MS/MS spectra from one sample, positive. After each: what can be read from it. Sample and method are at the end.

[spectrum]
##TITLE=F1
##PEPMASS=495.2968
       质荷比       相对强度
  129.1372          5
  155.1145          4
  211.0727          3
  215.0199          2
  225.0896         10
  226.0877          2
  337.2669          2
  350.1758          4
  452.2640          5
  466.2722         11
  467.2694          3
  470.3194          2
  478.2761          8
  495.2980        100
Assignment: Composition C28H39N4O4+; not identified further. A better scan would help confirm this. RT 2.3 min.

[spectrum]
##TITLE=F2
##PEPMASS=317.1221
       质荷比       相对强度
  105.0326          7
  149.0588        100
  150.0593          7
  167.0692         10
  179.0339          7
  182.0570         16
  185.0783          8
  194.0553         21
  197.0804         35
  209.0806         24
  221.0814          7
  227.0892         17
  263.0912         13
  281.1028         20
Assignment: Ion C14H21O8+, likely [M+H]+ of C14H20O8; structure open. RT 2.1 min.
Peaks:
  105.0326 C7H5O+
  149.0588 C9H9O2+ loss of C5H12O6
  167.0692 C9H11O3+ loss of C5H10O5
  182.0570 C9H10O4+•
  197.0804 C10H13O4+ loss of C4H8O4
  209.0806 C11H13O4+ loss of C3H8O4
  221.0814 C12H13O4+ loss of C2H8O4
  263.0912 C14H15O5+ loss of 3 H2O
  281.1028 C14H17O6+ loss of 2 H2O

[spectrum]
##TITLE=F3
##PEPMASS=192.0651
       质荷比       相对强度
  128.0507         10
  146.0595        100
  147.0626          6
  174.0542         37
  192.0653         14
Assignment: Tentatively (2-oxo-2,3-dihydro-1H-indol-3-yl)acetic acid, O=C(O)CC1C(O)=Nc2ccccc21 (C10H9NO3, [M+H]+). A better scan would help confirm this. RT 2.2 min.
Structure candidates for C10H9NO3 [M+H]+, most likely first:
  (2-oxo-2,3-dihydro-1H-indol-3-yl)acetic acid, O=C(O)CC1C(O)=Nc2ccccc21: 0.57
  5-hydroxyindole-3-acetic acid, O=C(O)Cc1c[nH]c2ccc(O)cc12: 0.04
  none of these: 0.39
Peaks:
  146.0595 C9H8NO+ loss of CH2O2
  174.0542 C10H8NO2+ loss of H2O
  192.0653 C10H10NO3+ precursor

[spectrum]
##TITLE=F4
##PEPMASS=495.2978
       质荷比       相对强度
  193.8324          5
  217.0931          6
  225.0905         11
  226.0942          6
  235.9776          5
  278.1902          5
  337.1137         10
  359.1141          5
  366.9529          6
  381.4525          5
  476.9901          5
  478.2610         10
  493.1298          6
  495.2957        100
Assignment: Ion formula probably C28H39N4O4+. A better scan would help confirm this. RT 2.2 min.

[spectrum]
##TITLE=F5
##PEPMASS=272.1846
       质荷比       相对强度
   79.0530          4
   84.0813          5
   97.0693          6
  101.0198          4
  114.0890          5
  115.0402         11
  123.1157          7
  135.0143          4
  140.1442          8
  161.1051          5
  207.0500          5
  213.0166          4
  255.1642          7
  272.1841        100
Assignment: Ion formula probably C14H26NO4+. A better scan would help confirm this. RT 2.1 min.

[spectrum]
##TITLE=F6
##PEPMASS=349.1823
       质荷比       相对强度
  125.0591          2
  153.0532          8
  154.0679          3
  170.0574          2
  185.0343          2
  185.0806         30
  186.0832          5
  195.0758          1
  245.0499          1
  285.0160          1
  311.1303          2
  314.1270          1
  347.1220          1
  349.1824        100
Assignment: [M+Na]+ of C14H30O8; a weak lead is heptaethylene glycol, OCCOCCOCCOCCOCCOCCOCCO or something close to it. Another ion of the same compound would help confirm this. RT 2.1 min.
Peaks:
  125.0591 C7H9O2+
  185.0806 C9H13O4+ loss of C5H17NaO4
  349.1824 C14H30NaO8+ precursor

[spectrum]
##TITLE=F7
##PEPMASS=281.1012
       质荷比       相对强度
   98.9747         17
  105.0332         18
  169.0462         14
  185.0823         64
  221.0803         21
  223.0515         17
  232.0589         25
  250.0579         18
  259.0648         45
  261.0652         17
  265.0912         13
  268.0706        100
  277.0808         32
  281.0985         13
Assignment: Ion formula probably C14H17O6+. A better scan would help confirm this. Much of the strong signal is not assigned to this ion. RT 2.1 min.

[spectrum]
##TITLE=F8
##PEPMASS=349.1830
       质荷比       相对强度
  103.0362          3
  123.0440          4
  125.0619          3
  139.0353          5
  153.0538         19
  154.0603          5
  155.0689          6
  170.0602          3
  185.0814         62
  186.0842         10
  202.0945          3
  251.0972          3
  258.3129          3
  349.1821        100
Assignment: Tentatively heptaethylene glycol, OCCOCCOCCOCCOCCOCCOCCO (C14H30O8, [M+Na]+). Another ion of the same compound would help confirm this. RT 2.0 min.
Peaks:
  123.0440 C7H7O2+
  153.0538 C8H9O3+ loss of C6H21NaO5
  185.0814 C9H13O4+ loss of C5H17NaO4
  349.1821 C14H30NaO8+ precursor

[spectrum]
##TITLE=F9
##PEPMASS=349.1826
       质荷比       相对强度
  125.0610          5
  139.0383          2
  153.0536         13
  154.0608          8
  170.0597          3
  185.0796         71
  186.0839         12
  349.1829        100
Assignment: Tentatively heptaethylene glycol, OCCOCCOCCOCCOCCOCCOCCO (C14H30O8, [M+Na]+). Another ion of the same compound would help confirm this. RT 2.1 min.
Peaks:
  153.0536 C8H9O3+ loss of C6H21NaO5
  185.0796 C9H13O4+ loss of C5H17NaO4
  349.1829 C14H30NaO8+ precursor

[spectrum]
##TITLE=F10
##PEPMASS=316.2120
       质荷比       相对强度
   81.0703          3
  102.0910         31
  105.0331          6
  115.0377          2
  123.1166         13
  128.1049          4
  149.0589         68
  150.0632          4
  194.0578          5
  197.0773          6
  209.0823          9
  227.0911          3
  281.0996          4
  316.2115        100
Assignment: Ion C16H30NO5+, likely [M+H]+ of C16H29NO5; structure open. A better scan would help confirm this. RT 2.0 min.
Structure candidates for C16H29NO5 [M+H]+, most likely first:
  COC(=O)CCC(=O)OCCN1C(C)(C)CC(O)CC1(C)C: 0.17
  COC(=O)CCC(=O)OC1CC(C)(C)N(CCO)C(C)(C)C1 (in silico): 0.04
  none of these: 0.79
Peaks:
  102.0910 C5H12NO+
  105.0331 C7H5O+
  123.1166 C9H15+ loss of C7H15NO5
  149.0589 C9H9O2+ loss of C7H21NO3
  316.2115 C16H30NO5+ precursor

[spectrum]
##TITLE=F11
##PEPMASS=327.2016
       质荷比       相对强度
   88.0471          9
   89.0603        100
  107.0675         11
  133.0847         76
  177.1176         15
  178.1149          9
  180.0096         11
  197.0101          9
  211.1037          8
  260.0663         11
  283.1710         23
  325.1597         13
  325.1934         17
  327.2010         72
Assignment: Tentatively heptaethylene glycol, OCCOCCOCCOCCOCCOCCOCCO (C14H30O8, [M+H]+). RT 2.1 min.

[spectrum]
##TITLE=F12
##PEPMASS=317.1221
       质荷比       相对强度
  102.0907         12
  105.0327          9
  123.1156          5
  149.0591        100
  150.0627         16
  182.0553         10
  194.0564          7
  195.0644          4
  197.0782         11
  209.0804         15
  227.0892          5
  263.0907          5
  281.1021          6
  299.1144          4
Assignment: Ion C14H21O8+, likely [M+H]+ of C14H20O8; structure open. RT 2.0 min.
Peaks:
  105.0327 C7H5O+
  149.0591 C9H9O2+ loss of C5H12O6
  195.0644 C10H11O4+ loss of C4H10O4
  209.0804 C11H13O4+ loss of C3H8O4
  263.0907 C14H15O5+ loss of 3 H2O
  281.1021 C14H17O6+ loss of 2 H2O

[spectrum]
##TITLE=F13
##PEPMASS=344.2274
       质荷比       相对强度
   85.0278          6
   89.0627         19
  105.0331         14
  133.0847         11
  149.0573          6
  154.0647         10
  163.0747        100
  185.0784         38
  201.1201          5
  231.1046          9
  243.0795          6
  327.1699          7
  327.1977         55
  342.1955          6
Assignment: Ion formula probably C14H34NO8+. A better scan would help confirm this. RT 2.1 min.

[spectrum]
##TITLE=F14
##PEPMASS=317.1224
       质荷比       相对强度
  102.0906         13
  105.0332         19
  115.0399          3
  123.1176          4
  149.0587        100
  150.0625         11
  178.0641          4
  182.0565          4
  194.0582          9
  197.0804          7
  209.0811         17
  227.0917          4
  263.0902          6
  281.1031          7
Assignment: Ion C14H21O8+, likely [M+H]+ of C14H20O8; structure open. RT 2.0 min.
Peaks:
  105.0332 C7H5O+
  123.1176 C9H15+ loss of C5H6O8
  149.0587 C9H9O2+ loss of C5H12O6
  197.0804 C10H13O4+ loss of C4H8O4
  209.0811 C11H13O4+ loss of C3H8O4
  227.0917 C11H15O5+ loss of C3H6O3
  263.0902 C14H15O5+ loss of 3 H2O
  281.1031 C14H17O6+ loss of 2 H2O

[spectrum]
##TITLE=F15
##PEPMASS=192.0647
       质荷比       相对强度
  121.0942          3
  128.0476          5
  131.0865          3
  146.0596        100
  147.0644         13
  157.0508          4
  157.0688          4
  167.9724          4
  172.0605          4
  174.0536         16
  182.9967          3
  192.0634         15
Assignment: Tentatively (2-oxo-2,3-dihydro-1H-indol-3-yl)acetic acid, O=C(O)CC1C(O)=Nc2ccccc21 (C10H9NO3, [M+H]+). A better scan would help confirm this. RT 2.2 min.
Structure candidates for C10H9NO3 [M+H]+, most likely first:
  (2-oxo-2,3-dihydro-1H-indol-3-yl)acetic acid, O=C(O)CC1C(O)=Nc2ccccc21: 0.56
  5-hydroxyindole-3-acetic acid, O=C(O)Cc1c[nH]c2ccc(O)cc12: 0.04
  none of these: 0.40
Peaks:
  146.0596 C9H8NO+ loss of CH2O2
  192.0634 C10H10NO3+ precursor

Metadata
Source: Homo sapiens
Instrument: maXis
Preparation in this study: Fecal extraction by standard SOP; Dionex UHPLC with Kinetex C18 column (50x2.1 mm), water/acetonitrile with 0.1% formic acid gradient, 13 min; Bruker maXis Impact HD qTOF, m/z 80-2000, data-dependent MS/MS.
Run details: material: feces
Dataset: Danone fermentation study
